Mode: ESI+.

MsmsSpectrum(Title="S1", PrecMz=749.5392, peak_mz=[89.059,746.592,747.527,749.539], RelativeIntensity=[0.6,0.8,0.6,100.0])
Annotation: Best ion formula, uncertain: C38H78NaO12+. Another ion of the same compound would help confirm this. Retention 7.7 min.

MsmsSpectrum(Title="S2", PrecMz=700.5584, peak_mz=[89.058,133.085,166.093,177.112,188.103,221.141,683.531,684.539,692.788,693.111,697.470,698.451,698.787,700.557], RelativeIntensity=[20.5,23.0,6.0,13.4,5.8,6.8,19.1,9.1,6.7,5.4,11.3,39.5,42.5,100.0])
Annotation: Best ion formula, uncertain: C36H78NO11+. This scan alone may not settle the call. Retention 7.7 min.

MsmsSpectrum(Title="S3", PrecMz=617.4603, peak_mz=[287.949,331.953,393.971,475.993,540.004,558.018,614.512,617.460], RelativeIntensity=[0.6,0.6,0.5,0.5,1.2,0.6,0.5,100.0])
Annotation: Best ion formula, uncertain: C32H66NaO9+. Another ion of the same compound would help confirm this. Retention 7.7 min.

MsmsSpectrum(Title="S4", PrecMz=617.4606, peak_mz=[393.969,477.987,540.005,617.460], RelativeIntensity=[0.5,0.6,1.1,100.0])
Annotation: Best ion formula, uncertain: C32H66NaO9+. Another ion of the same compound would help confirm this. Retention 7.7 min.

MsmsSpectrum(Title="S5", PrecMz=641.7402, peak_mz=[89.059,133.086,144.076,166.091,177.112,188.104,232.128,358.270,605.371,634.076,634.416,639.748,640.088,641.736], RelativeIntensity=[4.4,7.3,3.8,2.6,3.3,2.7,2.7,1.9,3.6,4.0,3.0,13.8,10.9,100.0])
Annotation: Low-mass fragments fit 144.076 C5H10N3O2+, 133.086 C6H13O3+, 89.059 C4H9O2+. Possible markers: 133.086 (polyethylene glycol unit), 89.059 (polyethylene glycol unit). No confident formula. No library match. Retention 7.7 min.

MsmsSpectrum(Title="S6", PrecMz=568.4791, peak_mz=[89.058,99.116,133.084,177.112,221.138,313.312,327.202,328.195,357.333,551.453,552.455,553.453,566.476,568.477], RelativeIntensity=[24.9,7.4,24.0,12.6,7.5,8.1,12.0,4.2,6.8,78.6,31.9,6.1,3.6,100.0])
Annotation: Best ion formula, uncertain: C30H66NO8+. Another ion of the same compound would help confirm this. Retention 7.7 min.
Assigned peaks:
  m/z 99.116 C7H15+
  m/z 327.202 C14H31O8+
  m/z 328.195 C13H30NO8+
  m/z 551.453 C30H63O8+ loss of NH3
  m/z 568.477 precursor

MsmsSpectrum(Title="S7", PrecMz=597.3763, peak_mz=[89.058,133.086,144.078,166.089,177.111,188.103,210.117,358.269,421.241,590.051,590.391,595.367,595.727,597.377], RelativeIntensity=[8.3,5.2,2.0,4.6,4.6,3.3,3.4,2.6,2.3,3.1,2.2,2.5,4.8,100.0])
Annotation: Low-mass fragments fit 133.086 C6H13O3+. Possible markers: 133.086 (polyethylene glycol unit). No confident formula. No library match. Retention 7.8 min.

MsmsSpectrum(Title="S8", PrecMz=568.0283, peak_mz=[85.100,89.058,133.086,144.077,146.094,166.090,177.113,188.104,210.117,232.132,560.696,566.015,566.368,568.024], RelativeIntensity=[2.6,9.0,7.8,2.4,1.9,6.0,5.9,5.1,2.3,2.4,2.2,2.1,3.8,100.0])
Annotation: Low-mass fragments fit 133.086 C6H13O3+. Possible markers: 133.086 (polyethylene glycol unit). No confident formula. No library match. Retention 7.8 min.
